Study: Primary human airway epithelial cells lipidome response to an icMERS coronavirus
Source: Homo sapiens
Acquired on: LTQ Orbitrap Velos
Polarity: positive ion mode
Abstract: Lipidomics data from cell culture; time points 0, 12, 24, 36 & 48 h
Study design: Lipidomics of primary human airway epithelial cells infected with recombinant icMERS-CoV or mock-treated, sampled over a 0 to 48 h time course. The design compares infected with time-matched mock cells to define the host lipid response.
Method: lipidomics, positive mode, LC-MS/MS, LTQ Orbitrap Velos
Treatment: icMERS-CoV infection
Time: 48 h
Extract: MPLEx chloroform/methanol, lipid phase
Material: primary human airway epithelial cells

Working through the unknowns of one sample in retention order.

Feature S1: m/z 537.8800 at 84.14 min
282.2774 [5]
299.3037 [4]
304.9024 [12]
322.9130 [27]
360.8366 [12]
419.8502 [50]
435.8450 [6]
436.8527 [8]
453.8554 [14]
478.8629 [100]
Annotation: Likely inorganic or metal-containing ion.

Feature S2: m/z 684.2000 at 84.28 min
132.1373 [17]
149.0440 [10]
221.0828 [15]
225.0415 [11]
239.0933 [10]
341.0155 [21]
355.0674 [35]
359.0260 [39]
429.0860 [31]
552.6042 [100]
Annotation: Likely siloxane background ion.

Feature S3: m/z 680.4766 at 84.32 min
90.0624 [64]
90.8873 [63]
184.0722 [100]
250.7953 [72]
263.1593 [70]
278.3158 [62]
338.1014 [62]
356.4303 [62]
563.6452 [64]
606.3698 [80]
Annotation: Ion formula probably C42H67NO4P+. Another ion of the same compound would help confirm this.

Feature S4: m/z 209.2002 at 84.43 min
100.1115 [12] = C6H14N+
110.0958 [1] = C7H12N+ (C6H13N lost)
131.0484 [3]
139.1222 [3] = C8H15N2+ (C5H10 lost)
149.0224 [2]
152.1421 [1] = C10H18N+ (C3H7N lost)
153.1377 [2] = C9H17N2+ (C4H8 lost)
166.1581 [1] = C11H20N+ (C2H5N lost)
182.1891 [5] = C12H24N+ (HCN lost)
209.1998 [100] = C13H25N2+ precursor
Annotation: Likely formula C13H24N2 ([M+H]+, ion C13H25N2+).

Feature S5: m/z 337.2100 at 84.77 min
95.0846 [41] = C7H11+
97.1001 [39] = C7H13+
104.9917 [40]
109.1003 [67] = C8H13+
123.0797 [35] = C8H11O+
123.1156 [44] = C9H15+
179.0256 [46]
238.2350 [46]
319.2014 [41] = C18H27N2O3+ (H2O lost)
337.2142 [100] = C18H29N2O4+ precursor
Annotation: Ion formula probably C18H29N2O4+.

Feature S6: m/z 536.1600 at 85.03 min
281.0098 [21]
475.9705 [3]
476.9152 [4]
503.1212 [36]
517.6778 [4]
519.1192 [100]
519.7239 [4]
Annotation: Likely siloxane background ion. A better scan would help confirm this.

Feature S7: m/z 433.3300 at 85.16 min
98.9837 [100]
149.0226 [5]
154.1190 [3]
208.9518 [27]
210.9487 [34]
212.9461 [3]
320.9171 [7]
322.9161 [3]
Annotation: Ion formula probably C27H45O4+. A better scan would help confirm this. Much of the strong signal is not assigned to this ion.

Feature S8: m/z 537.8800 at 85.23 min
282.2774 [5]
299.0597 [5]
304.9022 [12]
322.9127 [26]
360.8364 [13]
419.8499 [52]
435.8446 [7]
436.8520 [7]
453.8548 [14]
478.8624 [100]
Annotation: Likely inorganic or metal-containing ion.

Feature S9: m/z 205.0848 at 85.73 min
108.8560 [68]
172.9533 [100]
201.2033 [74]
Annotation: Ion formula probably C12H13O3+.

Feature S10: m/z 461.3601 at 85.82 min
106.8815 [5]
109.1002 [5] = C8H13+
120.8405 [4]
143.0508 [4]
149.0223 [100] = C8H5O3+
195.0968 [6]
248.0083 [4]
255.1196 [9]
264.0733 [4]
315.7506 [3]
Annotation: Ion formula probably C29H49O4+. A better scan would help confirm this.
Ranked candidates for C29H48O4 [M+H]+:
  0.12 1-O-decyl 2-O-undecyl benzene-1,2-dicarboxylate, CCCCCCCCCCCOC(=O)c1ccccc1C(=O)OCCCCCCCCCC
  0.05 1-O-decyl 2-O-(9-methyldecyl) benzene-1,2-dicarboxylate, CCCCCCCCCCOC(=O)c1ccccc1C(=O)OCCCCCCCCC(C)C
  0.03 2-O-(8-methylnonyl) 1-O-undecyl benzene-1,2-dicarboxylate, CCCCCCCCCCCOC(=O)c1ccccc1C(=O)OCCCCCCCC(C)C
  0.03 1-O-hexadecyl 2-O-(3-methylbutyl) benzene-1,2-dicarboxylate, CCCCCCCCCCCCCCCCOC(=O)c1ccccc1C(=O)OCCC(C)C
  0.03 2-O-hexan-3-yl 1-O-pentadecyl benzene-1,2-dicarboxylate, CCCCCCCCCCCCCCCOC(=O)c1ccccc1C(=O)OC(CC)CCC
  0.74 not listed

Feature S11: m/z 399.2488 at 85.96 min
98.9837 [16] = H4O4P+
101.0593 [5] = C5H9O2+
101.0955 [18] = C6H13O+
111.0434 [8] = C6H7O2+
129.0543 [6] = C6H9O3+
143.0095 [26] = C2H8O5P+
199.0718 [100] = C6H16O5P+
213.0533 [29]
299.1605 [16] = C12H28O6P+
381.3133 [10]
Annotation: Likely Tri(butoxyethyl)phosphate, CCCCOCCOP(=O)(OCCOCCCC)OCCOCCCC or a close isomer (C18H39O7P, [M+H]+).
Ranked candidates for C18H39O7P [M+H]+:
  0.44 Tri(butoxyethyl)phosphate, CCCCOCCOP(=O)(OCCOCCCC)OCCOCCCC
  0.56 not listed

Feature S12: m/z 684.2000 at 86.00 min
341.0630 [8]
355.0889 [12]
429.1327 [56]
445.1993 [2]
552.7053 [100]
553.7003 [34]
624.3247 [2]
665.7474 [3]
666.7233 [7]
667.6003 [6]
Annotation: Likely siloxane background ion. A better scan would help confirm this.

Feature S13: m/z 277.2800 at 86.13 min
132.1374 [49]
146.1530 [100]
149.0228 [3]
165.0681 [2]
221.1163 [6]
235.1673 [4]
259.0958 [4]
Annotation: No confident formula. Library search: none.

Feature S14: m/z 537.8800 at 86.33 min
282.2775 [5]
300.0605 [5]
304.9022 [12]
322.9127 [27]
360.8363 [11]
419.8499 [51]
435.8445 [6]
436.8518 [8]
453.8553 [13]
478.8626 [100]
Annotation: Likely inorganic or metal-containing ion.

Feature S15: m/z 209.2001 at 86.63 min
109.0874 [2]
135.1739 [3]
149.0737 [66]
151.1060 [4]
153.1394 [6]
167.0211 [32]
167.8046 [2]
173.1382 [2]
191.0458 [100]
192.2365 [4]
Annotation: Ion formula C13H25N2+; adduct and structure open. A better scan would help confirm this. Much of the strong signal is not assigned to this ion.

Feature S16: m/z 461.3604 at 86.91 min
149.0224 [100] = C8H5O3+
217.2379 [4]
245.0672 [4]
255.1188 [12]
305.2415 [4]
311.7033 [4]
313.0580 [4]
396.0878 [5]
424.1575 [4]
461.3578 [15] = C29H49O4+ precursor
Annotation: Ion formula probably C29H49O4+.
Ranked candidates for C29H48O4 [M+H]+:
  0.16 1-O-decyl 2-O-undecyl benzene-1,2-dicarboxylate, CCCCCCCCCCCOC(=O)c1ccccc1C(=O)OCCCCCCCCCC
  0.07 1-O-decyl 2-O-(9-methyldecyl) benzene-1,2-dicarboxylate, CCCCCCCCCCOC(=O)c1ccccc1C(=O)OCCCCCCCCC(C)C
  0.05 CCCCCCCCCCCCCCOC(=O)c1ccccc1C(=O)OC(C)CCC(C)C
  0.04 2-O-(8-methylnonyl) 1-O-undecyl benzene-1,2-dicarboxylate, CCCCCCCCCCCOC(=O)c1ccccc1C(=O)OCCCCCCCC(C)C
  0.03 1-O-octyl 2-O-tridecyl benzene-1,2-dicarboxylate, CCCCCCCCCCCCCOC(=O)c1ccccc1C(=O)OCCCCCCCC
  0.65 not listed

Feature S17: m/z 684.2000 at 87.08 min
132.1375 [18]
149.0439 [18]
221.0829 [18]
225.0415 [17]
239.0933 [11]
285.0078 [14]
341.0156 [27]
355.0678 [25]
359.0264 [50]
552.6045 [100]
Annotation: Likely siloxane background ion.

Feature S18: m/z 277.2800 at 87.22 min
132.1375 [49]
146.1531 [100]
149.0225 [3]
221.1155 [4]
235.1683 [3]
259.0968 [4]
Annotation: No confident formula. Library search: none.

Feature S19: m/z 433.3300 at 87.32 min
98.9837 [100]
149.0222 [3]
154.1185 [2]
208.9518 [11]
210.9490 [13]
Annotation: Ion formula probably C27H45O4+. A better scan would help confirm this. Much of the strong signal is not assigned to this ion.

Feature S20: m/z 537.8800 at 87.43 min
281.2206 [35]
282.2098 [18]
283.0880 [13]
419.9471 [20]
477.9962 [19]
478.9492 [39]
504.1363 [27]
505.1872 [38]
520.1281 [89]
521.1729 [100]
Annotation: Likely inorganic or metal-containing ion. A better scan would help confirm this.

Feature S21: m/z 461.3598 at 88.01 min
121.1000 [5] = C9H13+
149.0223 [100] = C8H5O3+
181.0830 [7]
195.0971 [5]
255.1194 [8]
255.9495 [5]
324.9134 [4]
400.6622 [5]
456.9918 [4]
461.3577 [9] = C29H49O4+ precursor
Annotation: Likely formula C29H48O4 ([M+H]+, ion C29H49O4+). Class: Benzene and substituted derivatives. A better scan would help confirm this.
Ranked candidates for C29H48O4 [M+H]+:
  0.19 1-O-decyl 2-O-undecyl benzene-1,2-dicarboxylate, CCCCCCCCCCCOC(=O)c1ccccc1C(=O)OCCCCCCCCCC
  0.09 2-henicosoxycarbonylbenzoic acid, CCCCCCCCCCCCCCCCCCCCCOC(=O)c1ccccc1C(=O)O
  0.72 not listed

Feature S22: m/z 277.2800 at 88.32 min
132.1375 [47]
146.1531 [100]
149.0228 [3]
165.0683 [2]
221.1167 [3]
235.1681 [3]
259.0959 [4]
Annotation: No confident formula. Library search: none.

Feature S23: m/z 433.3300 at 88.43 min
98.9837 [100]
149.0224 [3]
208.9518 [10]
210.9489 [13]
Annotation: Ion formula probably C27H45O4+. A better scan would help confirm this. Much of the strong signal is not assigned to this ion.

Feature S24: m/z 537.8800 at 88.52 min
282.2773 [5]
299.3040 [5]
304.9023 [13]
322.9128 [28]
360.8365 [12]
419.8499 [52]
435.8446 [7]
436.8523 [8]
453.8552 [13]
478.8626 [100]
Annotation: Likely inorganic or metal-containing ion.

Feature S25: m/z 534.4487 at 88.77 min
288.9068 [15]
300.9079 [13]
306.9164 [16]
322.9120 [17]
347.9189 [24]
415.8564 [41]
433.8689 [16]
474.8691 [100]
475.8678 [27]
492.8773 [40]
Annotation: Ion formula probably C33H60NO4+. A better scan would help confirm this.

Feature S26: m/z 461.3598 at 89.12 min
149.0222 [100] = C8H5O3+
181.0800 [5]
248.0304 [4]
255.1175 [12]
257.9873 [5]
275.2819 [5]
317.3015 [5] = C19H41O3+
329.1594 [6]
387.1672 [6]
409.2625 [5]
Annotation: Likely formula C29H48O4 ([M+H]+, ion C29H49O4+). Class: Benzene and substituted derivatives. A better scan would help confirm this.
Ranked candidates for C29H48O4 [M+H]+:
  0.13 1-O-decyl 2-O-undecyl benzene-1,2-dicarboxylate, CCCCCCCCCCCOC(=O)c1ccccc1C(=O)OCCCCCCCCCC
  0.08 2-henicosoxycarbonylbenzoic acid, CCCCCCCCCCCCCCCCCCCCCOC(=O)c1ccccc1C(=O)O
  0.79 not listed

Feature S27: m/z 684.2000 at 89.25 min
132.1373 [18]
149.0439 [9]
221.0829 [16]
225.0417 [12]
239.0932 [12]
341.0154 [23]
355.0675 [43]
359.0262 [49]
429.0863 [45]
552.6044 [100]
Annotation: Likely siloxane background ion.

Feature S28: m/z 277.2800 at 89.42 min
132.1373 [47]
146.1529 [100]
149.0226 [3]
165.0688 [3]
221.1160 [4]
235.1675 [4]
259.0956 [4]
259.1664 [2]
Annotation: No confident formula. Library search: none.

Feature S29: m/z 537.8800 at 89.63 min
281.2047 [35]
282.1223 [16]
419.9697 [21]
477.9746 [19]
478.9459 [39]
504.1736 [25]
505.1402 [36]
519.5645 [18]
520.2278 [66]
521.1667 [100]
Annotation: Likely inorganic or metal-containing ion. A better scan would help confirm this.

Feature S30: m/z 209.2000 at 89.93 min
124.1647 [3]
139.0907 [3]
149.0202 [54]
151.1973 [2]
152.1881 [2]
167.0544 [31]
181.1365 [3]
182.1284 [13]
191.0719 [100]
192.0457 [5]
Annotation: Ion formula C13H25N2+; adduct and structure open. A better scan would help confirm this. Much of the strong signal is not assigned to this ion.

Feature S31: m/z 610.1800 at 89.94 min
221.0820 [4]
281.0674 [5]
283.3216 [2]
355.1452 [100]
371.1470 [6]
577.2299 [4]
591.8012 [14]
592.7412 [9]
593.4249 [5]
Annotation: Likely siloxane background ion. A better scan would help confirm this.

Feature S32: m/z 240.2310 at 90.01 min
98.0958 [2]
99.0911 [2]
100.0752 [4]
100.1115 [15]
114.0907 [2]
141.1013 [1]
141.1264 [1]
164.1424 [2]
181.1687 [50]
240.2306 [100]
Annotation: Ion formula probably C15H30NO+.
